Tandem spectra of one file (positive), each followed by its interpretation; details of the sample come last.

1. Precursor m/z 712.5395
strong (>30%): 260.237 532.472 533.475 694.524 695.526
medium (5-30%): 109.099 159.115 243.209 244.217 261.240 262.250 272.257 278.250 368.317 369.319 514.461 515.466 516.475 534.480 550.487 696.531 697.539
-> Losses from the precursor: H2O to 694.524, C6H12O6 to 532.472. A weak lead: HexCer 34:3;O3, C40H73NO9, [M+H]+. (p = 0.54). Elutes at 11.3 min.

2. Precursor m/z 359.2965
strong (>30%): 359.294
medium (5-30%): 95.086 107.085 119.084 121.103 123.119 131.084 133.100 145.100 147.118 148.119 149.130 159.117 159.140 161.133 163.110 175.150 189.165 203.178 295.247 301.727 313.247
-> Composition C24H39O2+; not identified further. Elutes at 11.4 min.

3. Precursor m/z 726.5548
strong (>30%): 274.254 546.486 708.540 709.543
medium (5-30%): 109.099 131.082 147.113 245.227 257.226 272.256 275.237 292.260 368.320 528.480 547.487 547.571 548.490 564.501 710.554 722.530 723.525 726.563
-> Losses from the precursor: H2O to 708.540, C6H10O5 to 564.501, C6H12O6 to 546.486. C41H76NO9+; most likely C41H75NO9 as [M+H]+. No structure assigned. (p = 0.75). Elutes at 11.6 min.

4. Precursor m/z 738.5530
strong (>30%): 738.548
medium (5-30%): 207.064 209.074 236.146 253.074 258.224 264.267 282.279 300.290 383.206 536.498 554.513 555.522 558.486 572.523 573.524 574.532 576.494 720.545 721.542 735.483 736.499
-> Losses from the precursor: H2O to 720.545, C6H10O5 to 576.494, C6H12O6 to 558.486. Likely the lipid HexCer 34:1;O3 (C40H77NO9, [M+Na]+). Another ion of the same compound would help confirm this. (p = 0.75). Elutes at 11.7 min.

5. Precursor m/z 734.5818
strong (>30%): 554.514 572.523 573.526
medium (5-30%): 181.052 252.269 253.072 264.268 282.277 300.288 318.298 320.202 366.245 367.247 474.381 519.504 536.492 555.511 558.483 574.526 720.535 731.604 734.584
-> Losses from the precursor: C6H10O5 to 572.523, C6H12O6 to 554.514. C40H80NO10+; most likely C40H79NO10 as [M+H]+. No structure assigned. (p = 0.88). Elutes at 11.7 min.

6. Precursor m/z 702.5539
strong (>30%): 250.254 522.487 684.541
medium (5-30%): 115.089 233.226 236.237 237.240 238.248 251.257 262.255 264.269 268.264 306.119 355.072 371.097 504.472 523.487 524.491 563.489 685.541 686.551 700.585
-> Losses from the precursor: H2O to 684.541, C6H12O6 to 522.487. Likely the lipid HexCer 33:1;O3 (C39H75NO9, [M+H]+). (p = 0.74). Elutes at 11.8 min.

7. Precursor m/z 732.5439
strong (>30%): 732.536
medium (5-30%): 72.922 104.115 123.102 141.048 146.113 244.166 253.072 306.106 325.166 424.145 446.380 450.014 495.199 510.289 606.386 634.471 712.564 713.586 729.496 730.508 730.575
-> Best ion formula, uncertain: C41H75NNaO8+. Another ion of the same compound would help confirm this. Elutes at 12.0 min.

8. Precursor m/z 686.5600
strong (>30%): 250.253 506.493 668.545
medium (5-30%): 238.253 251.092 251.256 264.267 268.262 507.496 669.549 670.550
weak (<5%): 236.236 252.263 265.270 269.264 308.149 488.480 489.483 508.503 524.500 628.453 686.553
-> Losses from the precursor: H2O to 668.545, C6H12O6 to 506.493. A weak lead: HexCer 33:1;O2, C39H75NO8, [M+H]+. (p = 0.54). Elutes at 12.1 min.

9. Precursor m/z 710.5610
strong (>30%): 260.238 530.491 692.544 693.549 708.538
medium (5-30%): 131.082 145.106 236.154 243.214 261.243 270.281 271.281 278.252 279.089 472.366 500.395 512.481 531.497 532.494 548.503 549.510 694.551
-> Losses from the precursor: C6H12O6 to 530.491. Likely the lipid HexCer 35:3;O2 (C41H75NO8, [M+H]+). (p = 0.74). Elutes at 12.1 min.

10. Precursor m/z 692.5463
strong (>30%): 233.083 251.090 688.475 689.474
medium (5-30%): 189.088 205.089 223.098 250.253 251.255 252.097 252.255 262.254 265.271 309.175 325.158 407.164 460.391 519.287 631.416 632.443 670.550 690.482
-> Best ion formula, uncertain: C41H74NO7+. Another ion of the same compound would help confirm this. Elutes at 12.1 min.

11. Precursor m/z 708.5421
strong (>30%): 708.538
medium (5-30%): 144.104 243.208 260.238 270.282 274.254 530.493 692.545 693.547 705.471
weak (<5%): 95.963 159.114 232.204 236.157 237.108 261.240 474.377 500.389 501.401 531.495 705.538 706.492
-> A weak lead: HexCer 33:1;O2, C39H75NO8, [M+Na]+. Another ion of the same compound would help confirm this. (p = 0.51). Elutes at 12.1 min.

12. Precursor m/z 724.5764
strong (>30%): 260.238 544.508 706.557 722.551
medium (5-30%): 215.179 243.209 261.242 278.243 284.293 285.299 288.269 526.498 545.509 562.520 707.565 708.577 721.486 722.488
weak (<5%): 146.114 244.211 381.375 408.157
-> Losses from the precursor: C6H12O6 to 544.508. A weak lead: HexCer 36:3;O2, C42H77NO8, [M+H]+. (p = 0.56). Elutes at 12.5 min.

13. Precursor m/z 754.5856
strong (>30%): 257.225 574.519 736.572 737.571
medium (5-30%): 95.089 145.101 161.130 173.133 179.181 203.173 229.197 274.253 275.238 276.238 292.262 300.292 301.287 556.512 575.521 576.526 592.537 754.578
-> Losses from the precursor: H2O to 736.572, C6H10O5 to 592.537, C6H12O6 to 574.519. C43H80NO9+; most likely C43H79NO9 as [M+H]+. No structure assigned. Class: Sphingolipids. (p = 0.84). Elutes at 12.5 min.

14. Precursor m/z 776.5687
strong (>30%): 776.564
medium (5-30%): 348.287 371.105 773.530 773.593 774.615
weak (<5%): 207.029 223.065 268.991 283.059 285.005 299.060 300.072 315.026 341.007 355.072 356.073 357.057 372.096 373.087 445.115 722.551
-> Best ion formula, uncertain: C43H79NNaO9+. Another ion of the same compound would help confirm this. Elutes at 12.5 min.

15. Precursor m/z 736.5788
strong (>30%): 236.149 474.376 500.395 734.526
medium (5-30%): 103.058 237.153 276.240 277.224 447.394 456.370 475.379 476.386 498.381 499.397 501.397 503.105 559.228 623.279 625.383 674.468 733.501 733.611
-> Best ion formula, uncertain: C43H78NO8+. Another ion of the same compound would help confirm this. (p = 0.59). Elutes at 12.5 min.

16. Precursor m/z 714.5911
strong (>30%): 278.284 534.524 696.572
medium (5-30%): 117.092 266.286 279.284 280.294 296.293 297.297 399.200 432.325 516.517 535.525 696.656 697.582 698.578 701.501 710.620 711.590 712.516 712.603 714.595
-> Losses from the precursor: C6H12O6 to 534.524. Best ion formula, uncertain: C41H80NO8+. (p = 0.58). Elutes at 12.8 min.

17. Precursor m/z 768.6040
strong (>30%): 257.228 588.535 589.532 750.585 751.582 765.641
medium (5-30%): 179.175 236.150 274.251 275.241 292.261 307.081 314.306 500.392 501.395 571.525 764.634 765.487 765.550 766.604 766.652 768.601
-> Losses from the precursor: NH3 to 751.582, C6H12O6 to 588.535. A weak lead: HexCer 38:3;O3, C44H81NO9, [M+H]+. (p = 0.56). Elutes at 12.9 min.

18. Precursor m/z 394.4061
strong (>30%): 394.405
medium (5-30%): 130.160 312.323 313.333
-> C26H52NO+; most likely C26H51NO as [M+H]+. No structure assigned. Class: Fatty Acyls. (p = 0.80). Elutes at 12.9 min.
Candidates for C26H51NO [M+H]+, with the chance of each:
N-octyloctadec-9-enamide, CCCCCCCCC=CCCCCCCCC(=O)NCCCCCCCC 21%
N,N-dibutyloctadec-9-enamide, CCCCCCCCC=CCCCCCCCC(=O)N(CCCC)CCCC 4%
CCCCCCCCCCCCCCCCCCCC(=O)NC1CCCCC1 (in silico) 4%
something else 71%

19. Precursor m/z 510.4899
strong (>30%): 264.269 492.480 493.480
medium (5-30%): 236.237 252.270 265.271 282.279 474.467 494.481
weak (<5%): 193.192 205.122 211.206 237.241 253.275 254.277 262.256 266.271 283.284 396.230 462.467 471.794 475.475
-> Losses from the precursor: H2O to 492.480, 2 H2O to 474.467. A weak lead: Cer 32:1;O2, C32H63NO3, [M+H]+. (p = 0.56). Elutes at 13.0 min.

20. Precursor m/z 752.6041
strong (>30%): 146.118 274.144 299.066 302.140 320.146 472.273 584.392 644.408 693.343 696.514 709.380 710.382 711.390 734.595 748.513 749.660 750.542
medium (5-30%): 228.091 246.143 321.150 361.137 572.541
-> Losses from the precursor: H2O to 734.595, C6H12O6 to 572.541. Best ion formula, uncertain: C44H82NO8+. Some main peaks are unassigned, so the spectrum may be mixed. Elutes at 13.2 min.

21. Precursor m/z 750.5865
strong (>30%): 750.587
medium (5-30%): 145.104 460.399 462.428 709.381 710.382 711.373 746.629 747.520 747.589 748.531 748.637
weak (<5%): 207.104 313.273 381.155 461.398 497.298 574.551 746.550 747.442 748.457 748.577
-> Losses from the precursor: C6H8O6 to 574.551. Composition C42H81NNaO8+; not identified further. Another ion of the same compound would help confirm this. Elutes at 13.4 min.

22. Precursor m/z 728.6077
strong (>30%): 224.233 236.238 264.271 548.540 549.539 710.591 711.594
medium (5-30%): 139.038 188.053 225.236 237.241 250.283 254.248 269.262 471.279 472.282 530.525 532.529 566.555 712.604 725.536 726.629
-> Losses from the precursor: C6H10O5 to 566.555, C6H12O6 to 548.540. Likely the lipid HexCer 36:1;O2 (C42H81NO8, [M+H]+). (p = 0.75). Elutes at 13.4 min.

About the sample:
Sample origin: Cyanobacteria
Mass spectrometer: maXis
Preparation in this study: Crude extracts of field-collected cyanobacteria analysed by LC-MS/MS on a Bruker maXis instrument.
Method: maXis LC-MS/MS
Material: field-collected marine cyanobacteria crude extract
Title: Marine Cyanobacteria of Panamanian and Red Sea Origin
